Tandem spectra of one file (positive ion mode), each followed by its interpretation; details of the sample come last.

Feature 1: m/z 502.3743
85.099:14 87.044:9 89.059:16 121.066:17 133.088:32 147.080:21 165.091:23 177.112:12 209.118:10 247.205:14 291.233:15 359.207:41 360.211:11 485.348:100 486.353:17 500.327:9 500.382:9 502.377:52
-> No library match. Candidate ion formulas, none certain: C27H52NO7+ 0.82. The first would be C27H48O7 as [M+NH4]+. Assuming C27H52NO7+: fragment formulas: 485.348 C27H49O7+, 359.207 C18H31O7+, 247.205 C17H27O+, 165.091 C10H13O2+, 147.080 C10H11O+, 87.044 C4H7O2+. Mass differences fit NH3 to 485.348. RT = 383 s

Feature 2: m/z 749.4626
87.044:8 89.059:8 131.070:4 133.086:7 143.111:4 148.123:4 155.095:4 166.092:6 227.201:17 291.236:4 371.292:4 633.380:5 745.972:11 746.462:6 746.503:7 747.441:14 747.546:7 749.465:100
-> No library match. No confident formula. Small ions: 89.059 C4H9O2+, 87.044 C4H7O2+. RT = 387 s

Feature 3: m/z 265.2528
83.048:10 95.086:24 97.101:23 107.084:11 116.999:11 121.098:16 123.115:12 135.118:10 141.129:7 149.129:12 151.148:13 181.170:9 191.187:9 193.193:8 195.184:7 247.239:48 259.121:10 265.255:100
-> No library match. No confident formula. Small ions: 151.148 C11H19+, 97.101 C7H13+, 95.086 C7H11+. RT = 384 s

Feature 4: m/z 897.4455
199.149:5(C15H19+) 537.320:9(C31H46NaO6+) 597.340:7(C33H50NaO8+) 657.359:10(C35H54NaO10+) 715.407:4 717.381:9(C37H58NaO12+) 718.392:4 777.401:7 835.445:6(C42H68NaO15+) 836.446:4(C42H69NaO15+•) 837.428:15 838.432:12 839.439:4 893.581:10 894.472:5 894.591:5 895.462:32 897.445:100(precursor)
-> Ion formula probably C43H70NaO18+. This scan alone may not settle the call. RT = 388 s

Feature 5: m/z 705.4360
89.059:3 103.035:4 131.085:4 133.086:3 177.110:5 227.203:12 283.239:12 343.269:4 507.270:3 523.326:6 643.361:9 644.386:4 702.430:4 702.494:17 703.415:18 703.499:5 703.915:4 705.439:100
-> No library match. No confident formula. Small ions: 131.085 C10H11+, 89.059 C4H9O2+. RT = 388 s

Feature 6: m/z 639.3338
89.063:4 133.098:3 145.105:3 173.130:3 227.201:8(C14H27O2+) 257.228:7 325.270:4(C18H38NaO3+) 399.257:5(C18H39O9+) 459.275:9 517.313:7 519.288:12(C27H44NaO8+) 520.295:7 577.339:7 579.314:28(C29H48NaO10+) 580.317:7 581.332:5 637.361:21 639.335:100(precursor)
-> Ion formula probably C31H52NaO12+. This scan alone may not settle the call. RT = 387 s

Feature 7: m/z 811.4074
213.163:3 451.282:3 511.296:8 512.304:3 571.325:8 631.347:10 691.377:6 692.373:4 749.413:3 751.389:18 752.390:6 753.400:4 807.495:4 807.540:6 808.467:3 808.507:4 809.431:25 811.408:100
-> Ion formula probably C41H63O16+. This scan alone may not settle the call. RT = 385 s

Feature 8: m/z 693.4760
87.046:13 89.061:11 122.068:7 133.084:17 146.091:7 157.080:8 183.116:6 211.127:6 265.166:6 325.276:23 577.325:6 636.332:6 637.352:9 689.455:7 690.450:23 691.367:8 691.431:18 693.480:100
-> Ion formula probably C36H69O12+. This scan alone may not settle the call. RT = 389 s

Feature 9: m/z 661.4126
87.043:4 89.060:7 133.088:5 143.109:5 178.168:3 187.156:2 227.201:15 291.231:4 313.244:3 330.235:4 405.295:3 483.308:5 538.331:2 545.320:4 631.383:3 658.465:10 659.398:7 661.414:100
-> Ion formula probably C34H61O12+. This scan alone may not settle the call. RT = 390 s

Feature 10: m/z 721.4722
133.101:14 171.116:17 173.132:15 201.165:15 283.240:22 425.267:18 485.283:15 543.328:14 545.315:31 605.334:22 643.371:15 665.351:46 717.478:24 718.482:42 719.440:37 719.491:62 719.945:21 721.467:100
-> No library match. No confident formula. Small ions: 173.132 C13H17+. RT = 389 s

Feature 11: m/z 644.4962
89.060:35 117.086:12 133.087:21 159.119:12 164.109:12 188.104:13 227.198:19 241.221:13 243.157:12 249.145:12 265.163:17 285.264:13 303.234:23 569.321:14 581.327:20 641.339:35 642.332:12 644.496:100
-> Ion formula probably C32H70NO11+. RT = 389 s

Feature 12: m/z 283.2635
81.070:44(C6H9+) 83.084:45 85.101:45(C6H13+) 97.101:64(C7H13+) 109.100:44(C8H13+) 115.075:28(C6H11O2+) 121.103:37 125.097:37(C8H13O+) 135.118:58 139.112:42(C9H15O+) 149.133:63(C11H17+) 153.128:54 163.147:40 167.144:27(C11H19O+) 181.160:40 247.243:100 265.252:91(C18H33O+) 266.251:28
-> Ion formula C18H35O2+; adduct and structure open. RT = 383 s

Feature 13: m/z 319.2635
87.045:22 91.056:5 93.070:7(C7H9+) 95.050:6 95.087:6 109.101:5(C8H13+) 113.060:100(C6H9O2+) 114.051:5 119.085:10(C9H11+) 121.102:9(C9H13+) 123.118:8 135.117:5(C10H15+) 139.074:9(C8H11O2+) 145.101:5(C11H13+) 175.148:6(C13H19+) 197.156:8 223.173:17 319.263:36(precursor)
-> Ion formula probably C21H35O2+. RT = 390 s.
Candidates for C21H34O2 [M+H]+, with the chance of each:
- 3alpha-hydroxy-5alpha-pregnan-20-one, CC(=O)C1CCC2C3CCC4CC(O)CCC4(C)C3CCC12C (24%)
- 5alpha-pregnan-20beta-ol-3-one, CC(O)C1CCC2C3CCC4CC(=O)CCC4(C)C3CCC12C (7%)
- CC1CC(=O)CC2CCC3C(CCC4(C)C3CCC4(C)O)C12C (6%)
- cyclohexyl 3,7,11-trimethyldodeca-2,4,10-trienoate, CC(C)=CCCC(C)CC=CC(C)=CC(=O)OC1CCCCC1 (5%)
- Pregn-4-ene-3,20-diol, CC(O)C1CCC2C3CCC4=CC(O)CCC4(C)C3CCC12C (4%)
- other (54%)

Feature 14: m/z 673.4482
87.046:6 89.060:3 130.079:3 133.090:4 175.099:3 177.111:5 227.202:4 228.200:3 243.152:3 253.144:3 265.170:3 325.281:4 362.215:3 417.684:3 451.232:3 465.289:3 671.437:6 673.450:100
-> Ion formula probably C36H65O11+. This scan alone may not settle the call. RT = 387 s

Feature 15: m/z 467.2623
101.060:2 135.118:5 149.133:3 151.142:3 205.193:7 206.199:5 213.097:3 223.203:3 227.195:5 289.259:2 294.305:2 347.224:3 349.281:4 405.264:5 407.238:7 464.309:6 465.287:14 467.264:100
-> Ion formula probably C23H40NaO8+. This scan alone may not settle the call. RT = 389 s

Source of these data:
Species: Homo sapiens
Mass spectrometer: maXis
Study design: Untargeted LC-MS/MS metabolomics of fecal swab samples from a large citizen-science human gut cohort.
Material: feces
Clinical group: healthy
Extract: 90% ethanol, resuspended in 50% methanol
Data set: AmericanGut3K dataset
Keywords: Fecal
Repository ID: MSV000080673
